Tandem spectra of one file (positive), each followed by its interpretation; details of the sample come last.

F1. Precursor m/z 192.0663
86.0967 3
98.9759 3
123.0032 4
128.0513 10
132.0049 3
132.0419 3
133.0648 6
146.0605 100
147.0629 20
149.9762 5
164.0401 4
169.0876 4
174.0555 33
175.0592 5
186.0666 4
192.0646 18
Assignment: [M+H]+ of C10H9NO3; best candidate, uncertain: (2-oxo-2,3-dihydro-1H-indol-3-yl)acetic acid, O=C(O)CC1C(O)=Nc2ccccc21. This scan alone may not settle the call. (p = 0.57). RT 2.3 min.
Peak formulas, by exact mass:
  133.0648 C9H9O+ (loss of CHNO2)
  146.0605 C9H8NO+ (loss of CH2O2)
  174.0555 C10H8NO2+ (loss of H2O)
  192.0646 precursor
Possible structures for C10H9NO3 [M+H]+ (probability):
  (2-oxo-2,3-dihydro-1H-indol-3-yl)acetic acid, O=C(O)CC1C(O)=Nc2ccccc21, p=0.57
  5-hydroxyindole-3-acetic acid, O=C(O)Cc1c[nH]c2ccc(O)cc12, p=0.04
  other, p=0.39

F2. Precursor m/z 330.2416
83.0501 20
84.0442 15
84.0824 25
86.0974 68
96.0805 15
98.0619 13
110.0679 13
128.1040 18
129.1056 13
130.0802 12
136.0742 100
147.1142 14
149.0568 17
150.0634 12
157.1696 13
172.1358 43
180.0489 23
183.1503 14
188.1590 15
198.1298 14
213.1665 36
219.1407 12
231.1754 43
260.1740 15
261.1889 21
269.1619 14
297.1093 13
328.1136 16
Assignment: By mass alone: 157.1696 C9H21N2+, 96.0805 C6H10N+, 86.0974 C5H12N+, 84.0442 C4H6NO+, 83.0501 C5H7O+. Possible markers: 86.0974 (leucine or isoleucine immonium), 84.0442 (glutamate or glutamine fragment). Formula: undetermined. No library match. RT 2.3 min.

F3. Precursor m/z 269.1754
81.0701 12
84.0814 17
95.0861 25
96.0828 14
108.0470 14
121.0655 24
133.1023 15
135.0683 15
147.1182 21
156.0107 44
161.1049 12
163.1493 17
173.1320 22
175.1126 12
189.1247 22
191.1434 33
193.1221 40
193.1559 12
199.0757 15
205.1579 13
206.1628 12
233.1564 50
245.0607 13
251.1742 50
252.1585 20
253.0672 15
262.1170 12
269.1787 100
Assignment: Precursor loses CH2O2 + H2O to 205.1579. By mass alone: 121.0655 C8H9O+, 95.0861 C7H11+, 84.0814 C5H10N+, 81.0701 C6H9+. Possible markers: 84.0814 (lysine or pipecolate immonium). Formula: undetermined. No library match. RT 2.3 min.

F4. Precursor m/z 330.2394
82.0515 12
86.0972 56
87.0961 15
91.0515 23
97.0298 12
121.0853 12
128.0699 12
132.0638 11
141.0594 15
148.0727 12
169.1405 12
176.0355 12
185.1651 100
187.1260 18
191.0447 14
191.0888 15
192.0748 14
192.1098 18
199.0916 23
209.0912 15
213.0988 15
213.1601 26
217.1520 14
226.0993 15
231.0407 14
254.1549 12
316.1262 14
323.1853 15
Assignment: Best ion formula, uncertain: C16H32N3O4+. RT 2.4 min.

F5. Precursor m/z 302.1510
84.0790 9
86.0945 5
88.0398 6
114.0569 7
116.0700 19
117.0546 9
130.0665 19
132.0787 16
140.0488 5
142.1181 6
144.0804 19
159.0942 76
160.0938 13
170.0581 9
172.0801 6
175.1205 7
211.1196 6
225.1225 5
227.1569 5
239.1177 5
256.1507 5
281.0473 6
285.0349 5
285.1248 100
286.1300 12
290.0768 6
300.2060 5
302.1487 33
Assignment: Likely trp-pro, NC(Cc1c[nH]c2ccccc12)C(=O)N1CCCC1C(=O)O or a close isomer (C16H19N3O3, [M+H]+). Class: Carboxylic acids and derivatives. (p = 0.76). RT 2.4 min.
Peak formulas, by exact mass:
  88.0398 C3H6NO2+
  116.0700 C5H10NO2+
  117.0546 C5H9O3+
  140.0488 C10H6N+
  144.0804 C10H10N+
  225.1225 C11H17N2O3+ (loss of C5H3N)
  239.1177 C15H15N2O+ (loss of CH5NO2)
  285.1248 C16H17N2O3+ (loss of NH3)
  302.1487 precursor
Possible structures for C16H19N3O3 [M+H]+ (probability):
  trp-pro, NC(Cc1c[nH]c2ccccc12)C(=O)N1CCCC1C(=O)O, p=0.47
  NC(Cc1cc2ccccc2[nH]1)C(=O)N1CCCC1C(=O)O, p=0.07
  other, p=0.46

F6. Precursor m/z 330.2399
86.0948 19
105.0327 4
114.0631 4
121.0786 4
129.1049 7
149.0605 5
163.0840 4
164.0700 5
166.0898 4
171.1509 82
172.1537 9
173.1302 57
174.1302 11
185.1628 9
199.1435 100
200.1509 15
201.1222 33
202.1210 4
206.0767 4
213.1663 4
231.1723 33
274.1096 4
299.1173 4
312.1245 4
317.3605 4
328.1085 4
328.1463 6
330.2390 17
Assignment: Ion C16H32N3O4+, likely [M+H]+ of C16H31N3O4; structure open. This scan alone may not settle the call. (p = 0.72). RT 2.4 min.
Peak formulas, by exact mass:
  149.0605 C9H9O2+
  164.0700 C9H10NO2+
  199.1435 C10H19N2O2+
  201.1222 C9H17N2O3+
  231.1723 C14H21N3+•
  330.2390 precursor
Possible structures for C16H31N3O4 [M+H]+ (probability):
  Ile-Val-Val, CCC(C)C(N)C(=O)NC(C(=O)NC(C(=O)O)C(C)C)C(C)C, p=0.33
  Leu-Val-Val, CC(C)CC(N)C(=O)NC(C(=O)NC(C(=O)O)C(C)C)C(C)C, p=0.07
  Val-Ile-Val, CCC(C)C(NC(=O)C(N)C(C)C)C(=O)NC(C(=O)O)C(C)C, p=0.07
  Val-Leu-Val, CC(C)CC(NC(=O)C(N)C(C)C)C(=O)NC(C(=O)O)C(C)C, p=0.03
  other, p=0.50

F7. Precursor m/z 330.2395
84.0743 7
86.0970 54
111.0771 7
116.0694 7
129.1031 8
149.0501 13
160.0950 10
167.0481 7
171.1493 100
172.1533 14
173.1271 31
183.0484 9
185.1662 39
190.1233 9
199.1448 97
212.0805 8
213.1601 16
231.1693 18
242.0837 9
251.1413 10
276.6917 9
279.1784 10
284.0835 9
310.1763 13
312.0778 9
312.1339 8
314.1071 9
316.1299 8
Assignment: Ion C16H32N3O4+, likely [M+H]+ of C16H31N3O4; structure open. (p = 0.71). RT 2.4 min.
Peak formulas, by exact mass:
  86.0970 C5H12N+
  116.0694 C5H10NO2+
  129.1031 C6H13N2O+
  167.0481 C12H7O+
  171.1493 C9H19N2O+
  173.1271 C8H17N2O2+
  199.1448 C10H19N2O2+
  213.1601 C11H21N2O2+
  231.1693 C11H23N2O3+ (loss of C5H9NO)
Possible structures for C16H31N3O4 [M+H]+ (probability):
  Val-Val-Ile, CCC(C)C(NC(=O)C(NC(=O)C(N)C(C)C)C(C)C)C(=O)O, p=0.16
  other, p=0.84

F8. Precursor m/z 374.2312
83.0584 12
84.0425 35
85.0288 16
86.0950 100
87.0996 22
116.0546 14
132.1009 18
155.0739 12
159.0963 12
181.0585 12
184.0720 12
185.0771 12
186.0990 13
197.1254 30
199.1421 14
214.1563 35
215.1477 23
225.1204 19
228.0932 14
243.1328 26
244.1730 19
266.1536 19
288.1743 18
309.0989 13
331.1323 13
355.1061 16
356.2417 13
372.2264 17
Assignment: Best ion formula, uncertain: C17H32N3O6+. This scan alone may not settle the call. RT 2.4 min.

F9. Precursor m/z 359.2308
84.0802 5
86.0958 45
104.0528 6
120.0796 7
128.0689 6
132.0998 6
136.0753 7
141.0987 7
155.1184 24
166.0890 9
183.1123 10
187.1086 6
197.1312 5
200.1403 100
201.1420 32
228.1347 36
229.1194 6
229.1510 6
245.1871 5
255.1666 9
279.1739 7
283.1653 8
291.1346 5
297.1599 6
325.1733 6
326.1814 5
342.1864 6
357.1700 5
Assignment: Tentatively Asn-Leu-Ile, CCC(C)C(NC(=O)C(CC(C)C)NC(=O)C(N)CC(N)=O)C(=O)O or a related isomer (C16H30N4O5, [M+H]+). Class: Polypeptides. (p = 0.51). RT 2.4 min.
Peak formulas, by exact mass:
  84.0802 C5H10N+
  86.0958 C5H12N+
  120.0796 C8H10N+
  136.0753 C8H10NO+
  155.1184 C8H15N2O+
  183.1123 C9H15N2O2+
  187.1086 C8H15N2O3+
  228.1347 C10H18N3O3+
  229.1194 C10H17N2O4+
  245.1871 C12H25N2O3+
  255.1666 C8H23N4O5+
  283.1653 C14H23N2O4+ (loss of C2H8N2O)

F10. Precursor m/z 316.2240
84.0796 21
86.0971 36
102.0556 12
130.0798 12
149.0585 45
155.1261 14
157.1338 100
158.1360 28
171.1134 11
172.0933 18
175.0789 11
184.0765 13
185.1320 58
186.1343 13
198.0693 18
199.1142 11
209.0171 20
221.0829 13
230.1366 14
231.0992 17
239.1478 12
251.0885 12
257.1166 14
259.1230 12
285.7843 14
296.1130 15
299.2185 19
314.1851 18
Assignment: Ion formula C15H30N3O4+; adduct and structure open. This scan alone may not settle the call. RT 2.4 min.

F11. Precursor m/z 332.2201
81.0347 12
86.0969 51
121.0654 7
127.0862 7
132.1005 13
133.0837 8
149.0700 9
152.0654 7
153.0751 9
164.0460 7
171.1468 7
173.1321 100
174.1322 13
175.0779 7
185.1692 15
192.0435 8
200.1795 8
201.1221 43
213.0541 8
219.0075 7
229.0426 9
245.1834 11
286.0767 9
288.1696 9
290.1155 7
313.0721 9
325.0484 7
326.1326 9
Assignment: Ion formula C15H30N3O5+; adduct and structure open. This scan alone may not settle the call. (p = 0.92). RT 2.4 min.
Peak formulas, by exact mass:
  86.0969 C5H12N+
  121.0654 C8H9O+
  127.0862 C6H11N2O+
  149.0700 C8H9N2O+
  152.0654 C3H10N3O4+
  153.0751 C5H13O5+
  164.0460 C7H6N3O2+
  173.1321 C13H17+
  201.1221 C9H17N2O3+
Possible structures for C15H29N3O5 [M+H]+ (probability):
  Ser-Leu-Leu, CC(C)CC(NC(=O)C(CC(C)C)NC(=O)C(N)CO)C(=O)O, p=0.17
  Ser-Ile-Ile, CCC(C)C(NC(=O)C(NC(=O)C(N)CO)C(C)CC)C(=O)O, p=0.09
  Ser-Ile-Leu, CCC(C)C(NC(=O)C(N)CO)C(=O)NC(CC(C)C)C(=O)O, p=0.05
  Ser-Leu-Ile, CCC(C)C(NC(=O)C(CC(C)C)NC(=O)C(N)CO)C(=O)O, p=0.04
  Leu-Ser-Leu, CC(C)CC(N)C(=O)NC(CO)C(=O)NC(CC(C)C)C(=O)O, p=0.03
  other, p=0.62

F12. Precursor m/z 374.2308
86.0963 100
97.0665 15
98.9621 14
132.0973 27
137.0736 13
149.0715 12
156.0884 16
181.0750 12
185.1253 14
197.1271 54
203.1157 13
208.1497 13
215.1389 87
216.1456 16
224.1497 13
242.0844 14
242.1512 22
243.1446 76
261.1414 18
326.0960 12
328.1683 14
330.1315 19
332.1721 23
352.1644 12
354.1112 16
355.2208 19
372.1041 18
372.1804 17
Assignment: Ion C17H32N3O6+, likely [M+H]+ of C17H31N3O6; structure open. This scan alone may not settle the call. (p = 0.72). RT 2.5 min.
Peak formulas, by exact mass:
  86.0963 C5H12N+
  149.0715 C8H9N2O+
  181.0750 C12H9N2+
  197.1271 C10H17N2O2+
  215.1389 C10H19N2O3+
  224.1497 C9H22NO5+
Possible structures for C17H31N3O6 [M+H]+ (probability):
  Glu-Ile-Leu, CCC(C)C(NC(=O)C(N)CCC(=O)O)C(=O)NC(CC(C)C)C(=O)O, p=0.07
  Leu-Glu-Ile, CCC(C)C(NC(=O)C(CCC(=O)O)NC(=O)C(N)CC(C)C)C(=O)O, p=0.06
  Ile-Glu-Ile, CCC(C)C(N)C(=O)NC(CCC(=O)O)C(=O)NC(C(=O)O)C(C)CC, p=0.05
  Leu-Glu-Leu, CC(C)CC(N)C(=O)NC(CCC(=O)O)C(=O)NC(CC(C)C)C(=O)O, p=0.04
  other, p=0.78

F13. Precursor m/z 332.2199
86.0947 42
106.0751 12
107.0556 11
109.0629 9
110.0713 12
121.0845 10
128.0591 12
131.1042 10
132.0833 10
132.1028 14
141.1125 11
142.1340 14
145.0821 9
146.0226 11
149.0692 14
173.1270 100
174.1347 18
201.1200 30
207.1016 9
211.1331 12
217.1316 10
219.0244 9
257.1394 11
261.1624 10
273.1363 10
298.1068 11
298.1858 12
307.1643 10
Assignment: Best ion formula, uncertain: C15H30N3O5+. This scan alone may not settle the call. (p = 0.90). RT 2.5 min.
Peak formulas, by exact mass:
  110.0713 C5H8N3+
  132.1028 C6H14NO2+
  142.1340 C7H16N3+
  173.1270 C8H17N2O2+
  207.1016 C12H15O3+
  211.1331 C12H19O3+
  257.1394 C13H21O5+ (loss of C2H9N3)
Possible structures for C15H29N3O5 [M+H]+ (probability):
  Ser-Leu-Leu, CC(C)CC(NC(=O)C(CC(C)C)NC(=O)C(N)CO)C(=O)O, p=0.17
  Ser-Ile-Ile, CCC(C)C(NC(=O)C(NC(=O)C(N)CO)C(C)CC)C(=O)O, p=0.09
  Ser-Ile-Leu, CCC(C)C(NC(=O)C(N)CO)C(=O)NC(CC(C)C)C(=O)O, p=0.05
  Ser-Leu-Ile, CCC(C)C(NC(=O)C(CC(C)C)NC(=O)C(N)CO)C(=O)O, p=0.04
  Leu-Ser-Leu, CC(C)CC(N)C(=O)NC(CO)C(=O)NC(CC(C)C)C(=O)O, p=0.03
  other, p=0.62

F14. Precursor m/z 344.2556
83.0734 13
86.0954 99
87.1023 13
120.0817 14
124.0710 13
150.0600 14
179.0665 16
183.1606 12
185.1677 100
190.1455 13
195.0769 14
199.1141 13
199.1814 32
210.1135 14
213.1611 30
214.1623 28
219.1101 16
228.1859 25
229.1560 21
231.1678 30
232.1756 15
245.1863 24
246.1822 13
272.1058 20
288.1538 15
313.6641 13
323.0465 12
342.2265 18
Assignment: Best ion formula, uncertain: C17H34N3O4+. This scan alone may not settle the call. Some main peaks are unassigned, so the spectrum may be mixed. RT 2.5 min.

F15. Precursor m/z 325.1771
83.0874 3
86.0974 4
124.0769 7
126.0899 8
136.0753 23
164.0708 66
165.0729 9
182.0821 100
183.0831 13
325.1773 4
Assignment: Best ion formula, uncertain: C16H25N2O5+. This scan alone may not settle the call. (p = 0.68). RT 2.5 min.
Peak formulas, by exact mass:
  136.0753 C8H10NO+
  164.0708 C9H10NO2+
  182.0821 C9H12NO3+
  325.1773 precursor

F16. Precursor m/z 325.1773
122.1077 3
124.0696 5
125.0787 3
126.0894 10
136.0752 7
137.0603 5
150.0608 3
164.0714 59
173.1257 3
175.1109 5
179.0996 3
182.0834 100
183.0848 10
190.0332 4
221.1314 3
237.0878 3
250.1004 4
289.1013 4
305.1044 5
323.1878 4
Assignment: Best ion formula, uncertain: C16H25N2O5+. This scan alone may not settle the call. Some main peaks are unassigned, so the spectrum may be mixed. RT 2.5 min.

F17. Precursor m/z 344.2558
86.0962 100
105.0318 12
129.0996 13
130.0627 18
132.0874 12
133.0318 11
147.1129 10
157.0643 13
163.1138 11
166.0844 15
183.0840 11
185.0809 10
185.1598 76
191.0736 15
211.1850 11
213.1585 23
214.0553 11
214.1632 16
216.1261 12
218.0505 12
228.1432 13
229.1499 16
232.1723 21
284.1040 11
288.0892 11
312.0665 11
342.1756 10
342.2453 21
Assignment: Ion formula C17H34N3O4+; adduct and structure open. This scan alone may not settle the call. Some main peaks are unassigned, so the spectrum may be mixed. RT 2.5 min.

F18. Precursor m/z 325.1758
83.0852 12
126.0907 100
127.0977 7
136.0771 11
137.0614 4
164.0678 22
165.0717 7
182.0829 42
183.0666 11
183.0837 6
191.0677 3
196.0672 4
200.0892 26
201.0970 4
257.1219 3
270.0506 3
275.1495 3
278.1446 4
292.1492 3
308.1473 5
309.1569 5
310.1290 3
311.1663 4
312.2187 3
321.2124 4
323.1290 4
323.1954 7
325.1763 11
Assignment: Ion C16H25N2O5+, likely [M+H]+ of C16H24N2O5; structure open. This scan alone may not settle the call. (p = 0.72). RT 2.6 min.
Peak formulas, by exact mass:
  83.0852 C6H11+
  126.0907 C7H12NO+
  308.1473 C16H22NO5+ (loss of NH3)
  325.1763 precursor

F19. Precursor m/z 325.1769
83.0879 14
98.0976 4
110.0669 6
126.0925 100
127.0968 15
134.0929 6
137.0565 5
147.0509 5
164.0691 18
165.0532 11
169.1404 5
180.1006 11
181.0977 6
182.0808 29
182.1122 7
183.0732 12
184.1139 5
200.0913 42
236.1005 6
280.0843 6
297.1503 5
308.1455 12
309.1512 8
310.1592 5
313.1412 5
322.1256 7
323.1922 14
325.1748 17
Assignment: Best ion formula, uncertain: C16H25N2O5+. This scan alone may not settle the call. RT 2.6 min.
